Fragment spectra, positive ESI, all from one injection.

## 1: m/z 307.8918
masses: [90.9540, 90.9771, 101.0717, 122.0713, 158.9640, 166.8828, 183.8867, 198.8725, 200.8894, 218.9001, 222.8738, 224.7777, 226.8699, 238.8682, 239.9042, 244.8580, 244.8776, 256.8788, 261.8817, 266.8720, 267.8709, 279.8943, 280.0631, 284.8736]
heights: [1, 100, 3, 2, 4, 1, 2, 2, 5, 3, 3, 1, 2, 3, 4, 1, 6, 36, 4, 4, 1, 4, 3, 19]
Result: Reads as inorganic or metal-containing ion. (p = 0.80). RT = 0.7 min

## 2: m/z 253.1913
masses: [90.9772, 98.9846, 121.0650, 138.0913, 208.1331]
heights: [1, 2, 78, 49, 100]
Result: [M+NH4]+ of C14H21NO2; probably N-hexanoyltyramine, CCCCCC(=O)NCCc1ccc(O)cc1 or a near isomer. (p = 0.84). RT = 0.7 min.
Peaks:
  m/z 121.0650 C8H9O+
  m/z 138.0913 C8H12NO+
  m/z 208.1331 C12H18NO2+ (loss of C2H7N)
Ranked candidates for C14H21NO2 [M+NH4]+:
  N-hexanoyltyramine, CCCCCC(=O)NCCc1ccc(O)cc1, p=0.33
  N-[2-(4-hydroxyphenyl)ethyl]-3-methylpentanamide, CCC(C)CC(=O)NCCc1ccc(O)cc1, p=0.04
  other, p=0.63

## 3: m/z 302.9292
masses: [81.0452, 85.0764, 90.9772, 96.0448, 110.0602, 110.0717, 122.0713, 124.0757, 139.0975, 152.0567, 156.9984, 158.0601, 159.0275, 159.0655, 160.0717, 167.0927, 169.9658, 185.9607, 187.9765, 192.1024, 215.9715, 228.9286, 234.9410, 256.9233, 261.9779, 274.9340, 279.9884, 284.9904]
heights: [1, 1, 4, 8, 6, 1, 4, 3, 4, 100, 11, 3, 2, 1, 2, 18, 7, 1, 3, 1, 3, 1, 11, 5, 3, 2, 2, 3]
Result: Small ions: 96.0448 C5H6NO+. No confident formula. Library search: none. RT = 0.8 min

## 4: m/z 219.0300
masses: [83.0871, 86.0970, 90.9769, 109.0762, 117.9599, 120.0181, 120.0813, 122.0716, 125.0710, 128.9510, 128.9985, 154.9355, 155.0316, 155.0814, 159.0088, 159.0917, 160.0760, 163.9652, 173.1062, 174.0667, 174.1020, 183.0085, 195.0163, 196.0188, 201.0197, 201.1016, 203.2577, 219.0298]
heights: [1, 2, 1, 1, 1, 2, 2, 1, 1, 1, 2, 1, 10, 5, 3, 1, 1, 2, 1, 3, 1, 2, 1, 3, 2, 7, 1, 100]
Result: Losses from the precursor: H2O to 201.0197, 2 H2O to 183.0085, C2H4O2 to 159.0088. No confident formula. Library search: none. RT = 0.9 min

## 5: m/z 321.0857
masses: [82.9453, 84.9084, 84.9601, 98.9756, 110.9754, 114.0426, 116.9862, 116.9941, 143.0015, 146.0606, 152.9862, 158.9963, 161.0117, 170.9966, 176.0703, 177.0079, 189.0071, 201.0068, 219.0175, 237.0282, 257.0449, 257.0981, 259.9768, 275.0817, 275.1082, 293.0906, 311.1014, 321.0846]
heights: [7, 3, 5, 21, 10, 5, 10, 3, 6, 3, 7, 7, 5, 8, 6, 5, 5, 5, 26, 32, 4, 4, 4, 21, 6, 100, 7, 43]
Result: Reads as metal adduct ion. (p = 0.86). RT = 2.3 min

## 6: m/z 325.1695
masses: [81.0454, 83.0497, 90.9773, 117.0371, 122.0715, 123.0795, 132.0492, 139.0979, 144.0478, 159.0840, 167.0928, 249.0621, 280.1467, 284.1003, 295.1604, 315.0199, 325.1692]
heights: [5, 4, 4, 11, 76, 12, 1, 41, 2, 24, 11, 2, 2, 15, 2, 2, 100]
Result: Small ions: 139.0979 C6H11N4+, 81.0454 C4H5N2+. Tentative formulas, best first: C15H25N4O2S+ 0.45. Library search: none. RT = 2.5 min

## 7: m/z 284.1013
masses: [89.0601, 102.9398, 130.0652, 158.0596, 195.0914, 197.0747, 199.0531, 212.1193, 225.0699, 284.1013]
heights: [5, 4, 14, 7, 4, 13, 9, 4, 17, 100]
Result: Ion formula probably C13H15N3NaO3+. This ion alone may not settle the call. RT = 2.6 min

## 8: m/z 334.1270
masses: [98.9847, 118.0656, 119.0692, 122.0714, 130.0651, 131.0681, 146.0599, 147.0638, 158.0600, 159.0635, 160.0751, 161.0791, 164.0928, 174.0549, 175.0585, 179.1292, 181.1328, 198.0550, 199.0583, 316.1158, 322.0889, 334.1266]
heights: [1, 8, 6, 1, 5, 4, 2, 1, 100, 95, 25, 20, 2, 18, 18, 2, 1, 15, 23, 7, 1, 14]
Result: Ion formula probably C20H17N2O3+. The selected precursor is its M+1 isotope peak. (p = 0.65). RT = 3.2 min

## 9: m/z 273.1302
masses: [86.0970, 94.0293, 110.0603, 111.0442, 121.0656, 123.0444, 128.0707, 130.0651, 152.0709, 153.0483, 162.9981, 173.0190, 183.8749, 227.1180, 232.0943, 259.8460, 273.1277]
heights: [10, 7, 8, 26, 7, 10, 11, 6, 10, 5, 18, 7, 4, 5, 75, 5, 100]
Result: Small ions: 130.0651 C9H8N+, 121.0656 C8H9O+. No confident formula. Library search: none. RT = 3.2 min

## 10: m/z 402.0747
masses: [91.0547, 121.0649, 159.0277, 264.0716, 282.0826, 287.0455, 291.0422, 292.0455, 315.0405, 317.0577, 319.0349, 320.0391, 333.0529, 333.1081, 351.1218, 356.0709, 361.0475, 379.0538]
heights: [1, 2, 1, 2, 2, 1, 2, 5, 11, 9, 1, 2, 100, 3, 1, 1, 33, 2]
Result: Tentative formulas, best first: C18H16N3O6S+ 0.77. If right, neutral C18H15N3O6S, [M+H]+. Under C18H16N3O6S+: assigned ions: 361.0475 C16H13N2O6S+, 333.0529 C15H13N2O5S+, 317.0577 C15H13N2O4S+. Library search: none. RT = 3.2 min

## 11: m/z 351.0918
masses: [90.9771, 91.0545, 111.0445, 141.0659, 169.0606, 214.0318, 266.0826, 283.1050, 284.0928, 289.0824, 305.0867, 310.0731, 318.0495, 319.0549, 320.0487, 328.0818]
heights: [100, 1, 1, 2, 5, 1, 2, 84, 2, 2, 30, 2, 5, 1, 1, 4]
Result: Losses from the precursor: CH2O2 to 305.0867. Small ions: 169.0606 C7H9N2O3+. No confident formula. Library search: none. RT = 3.3 min

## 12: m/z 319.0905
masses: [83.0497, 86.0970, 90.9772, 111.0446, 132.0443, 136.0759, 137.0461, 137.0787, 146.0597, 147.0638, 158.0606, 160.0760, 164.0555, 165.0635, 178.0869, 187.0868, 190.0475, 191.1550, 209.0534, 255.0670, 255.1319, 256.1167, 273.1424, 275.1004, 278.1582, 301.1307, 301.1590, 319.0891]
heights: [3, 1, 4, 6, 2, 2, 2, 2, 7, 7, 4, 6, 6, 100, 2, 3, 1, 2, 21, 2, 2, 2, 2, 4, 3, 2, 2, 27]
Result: Small ions: 111.0446 C6H7O2+. Tentative formulas, best first: C8H20N2O9P+ 0.08. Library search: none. RT = 3.6 min

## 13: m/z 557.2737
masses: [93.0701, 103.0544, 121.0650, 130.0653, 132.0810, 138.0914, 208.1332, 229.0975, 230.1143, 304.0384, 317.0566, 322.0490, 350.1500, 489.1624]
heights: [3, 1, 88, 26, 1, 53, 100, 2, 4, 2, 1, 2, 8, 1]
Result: Small ions: 138.0914 C8H12NO+, 130.0653 C9H8N+, 121.0650 C8H9O+. No confident formula. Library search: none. RT = 3.9 min

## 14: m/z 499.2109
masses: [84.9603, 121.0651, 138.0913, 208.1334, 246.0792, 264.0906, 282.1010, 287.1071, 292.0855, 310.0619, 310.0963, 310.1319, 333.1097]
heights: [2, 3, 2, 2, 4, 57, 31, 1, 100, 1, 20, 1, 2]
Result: Tentative formulas, best first: C23H35N2O8S+ 0.17. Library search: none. RT = 3.9 min

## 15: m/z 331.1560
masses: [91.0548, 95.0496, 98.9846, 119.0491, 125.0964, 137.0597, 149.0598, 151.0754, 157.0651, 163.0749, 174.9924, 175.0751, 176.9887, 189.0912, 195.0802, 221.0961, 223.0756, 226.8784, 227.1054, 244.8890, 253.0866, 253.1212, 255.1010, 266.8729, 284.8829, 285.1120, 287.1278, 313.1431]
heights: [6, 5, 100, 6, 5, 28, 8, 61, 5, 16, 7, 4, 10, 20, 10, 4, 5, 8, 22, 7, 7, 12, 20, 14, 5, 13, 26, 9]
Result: Ion C19H23O5+, likely [M+H]+ of C19H22O5; structure open. (p = 0.83). RT = 4.5 min.
Peaks:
  m/z 91.0548 C7H7+
  m/z 95.0496 C6H7O+
  m/z 119.0491 C8H7O+
  m/z 125.0964 C8H13O+
  m/z 137.0597 C8H9O2+
  m/z 149.0598 C9H9O2+
  m/z 151.0754 C9H11O2+
  m/z 157.0651 C11H9O+
  m/z 163.0749 C10H11O2+
  m/z 189.0912 C12H13O2+
  m/z 195.0802 C14H11O+
  m/z 221.0961 C16H13O+
  m/z 253.0866 C16H13O3+ (loss of C3H10O2)
  m/z 253.1212 C17H17O2+ (loss of C2H6O3)
  m/z 255.1010 C16H15O3+ (loss of C3H8O2)
  m/z 285.1120 C17H17O4+ (loss of C2H6O)
  m/z 287.1278 C17H19O4+ (loss of C2H4O)
  m/z 313.1431 C19H21O4+ (loss of H2O)

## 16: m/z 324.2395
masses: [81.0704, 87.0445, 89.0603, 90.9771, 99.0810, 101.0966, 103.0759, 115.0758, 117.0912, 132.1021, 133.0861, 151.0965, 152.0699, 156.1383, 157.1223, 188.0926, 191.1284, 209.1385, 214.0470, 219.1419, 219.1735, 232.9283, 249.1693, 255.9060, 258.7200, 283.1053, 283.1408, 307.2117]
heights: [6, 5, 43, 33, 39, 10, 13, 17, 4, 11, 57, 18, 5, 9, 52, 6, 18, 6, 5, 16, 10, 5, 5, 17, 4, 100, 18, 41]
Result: Small ions: 133.0861 C6H13O3+, 132.1021 C6H14NO2+, 115.0758 C6H11O2+, 103.0759 C5H11O2+, 101.0966 C6H13O+, 99.0810 C6H11O+, 89.0603 C4H9O2+, 87.0445 C4H7O2+, 81.0704 C6H9+. No confident formula. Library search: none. RT = 4.5 min

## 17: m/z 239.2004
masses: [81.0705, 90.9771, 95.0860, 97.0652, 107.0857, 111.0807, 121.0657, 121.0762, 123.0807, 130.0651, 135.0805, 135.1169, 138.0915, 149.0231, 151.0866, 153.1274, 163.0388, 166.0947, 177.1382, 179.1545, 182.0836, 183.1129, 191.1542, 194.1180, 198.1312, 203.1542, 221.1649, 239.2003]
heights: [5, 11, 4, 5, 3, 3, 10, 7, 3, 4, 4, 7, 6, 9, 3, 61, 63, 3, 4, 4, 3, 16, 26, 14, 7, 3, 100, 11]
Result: Ion formula probably C15H27O2+. RT = 4.5 min

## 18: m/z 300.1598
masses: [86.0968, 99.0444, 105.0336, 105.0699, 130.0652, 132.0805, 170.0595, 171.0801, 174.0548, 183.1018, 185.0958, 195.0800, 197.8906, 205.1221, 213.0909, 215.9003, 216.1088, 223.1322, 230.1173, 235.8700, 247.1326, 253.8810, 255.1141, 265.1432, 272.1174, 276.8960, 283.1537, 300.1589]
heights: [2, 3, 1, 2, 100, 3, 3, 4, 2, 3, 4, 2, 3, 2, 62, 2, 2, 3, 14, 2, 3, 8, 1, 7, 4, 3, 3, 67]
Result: Ion C18H22NO3+, likely [M+H]+ of C18H21NO3; structure open. (p = 0.82). RT = 4.6 min.
Peaks:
  m/z 130.0652 C9H8N+
  m/z 213.0909 C14H13O2+ (loss of C4H9NO)
  m/z 230.1173 C14H16NO2+ (loss of C4H6O)
  m/z 300.1589 C18H22NO3+ (precursor)

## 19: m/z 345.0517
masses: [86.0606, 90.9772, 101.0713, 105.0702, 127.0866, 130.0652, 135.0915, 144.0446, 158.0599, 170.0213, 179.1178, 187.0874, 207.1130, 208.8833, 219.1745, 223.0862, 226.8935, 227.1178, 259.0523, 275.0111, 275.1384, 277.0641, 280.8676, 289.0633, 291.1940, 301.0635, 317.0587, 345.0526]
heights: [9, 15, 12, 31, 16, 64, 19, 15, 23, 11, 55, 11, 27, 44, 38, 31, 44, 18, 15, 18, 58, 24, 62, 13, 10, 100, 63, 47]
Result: Losses from the precursor: C3H2O3 to 259.0523. Small ions: 135.0915 C8H11N2+, 130.0652 C9H8N+, 127.0866 C6H11N2O+, 105.0702 C8H9+, 101.0713 C4H9N2O+, 86.0606 C4H8NO+. No confident formula. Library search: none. RT = 4.7 min

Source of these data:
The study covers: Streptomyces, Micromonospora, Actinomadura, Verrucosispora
Mass spectrometer: Q Exactive
Study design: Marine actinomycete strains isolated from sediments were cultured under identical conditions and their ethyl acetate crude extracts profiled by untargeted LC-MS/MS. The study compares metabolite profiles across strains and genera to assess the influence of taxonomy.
Sample metadata: strain: PTE-027; method: Q Exactive, C18, positive mode; medium: medium A1; extract: ethyl acetate; material: bacterial culture crude extract; time: 7 days
Title: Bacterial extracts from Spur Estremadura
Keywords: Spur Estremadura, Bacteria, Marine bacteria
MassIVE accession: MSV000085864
